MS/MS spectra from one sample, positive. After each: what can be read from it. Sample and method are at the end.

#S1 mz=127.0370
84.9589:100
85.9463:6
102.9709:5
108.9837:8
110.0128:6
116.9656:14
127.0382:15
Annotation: Reads as inorganic or metal-containing ion. RT = 1.5 min

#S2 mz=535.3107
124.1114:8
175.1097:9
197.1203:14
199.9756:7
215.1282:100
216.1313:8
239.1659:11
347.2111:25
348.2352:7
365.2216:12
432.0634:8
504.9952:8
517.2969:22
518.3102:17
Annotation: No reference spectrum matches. No confident formula. Neutral losses: H2O to 517.2969. Low-mass fragments fit 124.1114 C8H14N+. RT = 4.9 min

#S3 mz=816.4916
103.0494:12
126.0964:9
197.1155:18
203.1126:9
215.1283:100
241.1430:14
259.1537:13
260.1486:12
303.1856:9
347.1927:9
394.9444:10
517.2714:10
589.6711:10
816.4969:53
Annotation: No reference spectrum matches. No confident formula. Low-mass fragments fit 103.0494 C3H7N2O2+. RT = 5.0 min

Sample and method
Organism or sample type: Homo sapiens
Mass spectrometer: maXis
Study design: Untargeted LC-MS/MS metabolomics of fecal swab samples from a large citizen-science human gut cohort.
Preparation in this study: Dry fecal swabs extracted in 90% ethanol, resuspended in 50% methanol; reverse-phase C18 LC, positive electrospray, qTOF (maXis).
Material: feces
Extract: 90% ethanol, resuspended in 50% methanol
Dataset: AmericanGut3K dataset
